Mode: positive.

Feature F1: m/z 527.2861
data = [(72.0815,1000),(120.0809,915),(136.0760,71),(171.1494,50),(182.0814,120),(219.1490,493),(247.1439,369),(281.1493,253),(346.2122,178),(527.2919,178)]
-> Tentatively Bilaid B, CC(C)C(NC(=O)C(N)Cc1ccccc1)C(=O)NC(C(=O)NC(Cc1ccc(O)cc1)C(=O)O)C(C)C or a related isomer (C28H38N4O6, [M+H]+). Class: Carboxylic acids and derivatives. Estimated probability 0.63. RT = 2.2 min.
Ranked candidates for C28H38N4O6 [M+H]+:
  0.63 Bilaid B, CC(C)C(NC(=O)C(N)Cc1ccccc1)C(=O)NC(C(=O)NC(Cc1ccc(O)cc1)C(=O)O)C(C)C
  0.37 something else
Fragment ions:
  527.2919 C28H39N4O6+ (precursor)
  346.2122 C19H28N3O3+
  281.1493 C14H21N2O4+
  247.1439 C14H19N2O2+
  219.1490 C13H19N2O+
  182.0814 C9H12NO3+
  171.1494 C9H19N2O+
  136.0760 C8H10NO+
  120.0809 C8H10N+
  72.0815 C4H10N+

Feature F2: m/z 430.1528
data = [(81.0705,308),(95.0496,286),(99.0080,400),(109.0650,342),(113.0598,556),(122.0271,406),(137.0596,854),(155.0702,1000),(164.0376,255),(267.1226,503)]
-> Tentative composition C19H28NO8S+. Estimated probability 0.76. RT = 2.2 min.
Fragment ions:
  164.0376 C5H10NO3S+
  155.0702 C8H11O3+
  137.0596 C8H9O2+
  122.0271 C3H8NO2S+
  113.0598 C6H9O2+
  109.0650 C7H9O+
  99.0080 C4H3O3+
  95.0496 C6H7O+
  81.0705 C6H9+

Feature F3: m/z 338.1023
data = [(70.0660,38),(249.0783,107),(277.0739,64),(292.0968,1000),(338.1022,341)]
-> Tentative composition C19H16NO5+. Estimated probability 0.79. RT = 2.2 min.
Fragment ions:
  338.1022 C19H16NO5+ (precursor)
  292.0968 C18H14NO3+
  249.0783 C16H11NO2+•

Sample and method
Organism: Solanum tuberosum
Mass spectrometer: Orbitrap
Study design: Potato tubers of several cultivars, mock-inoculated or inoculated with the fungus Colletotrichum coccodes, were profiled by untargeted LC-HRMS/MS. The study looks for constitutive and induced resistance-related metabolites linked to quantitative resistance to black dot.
Material: tuber skin (periderm)
Extract: methanol with 1% acetic acid
Tags: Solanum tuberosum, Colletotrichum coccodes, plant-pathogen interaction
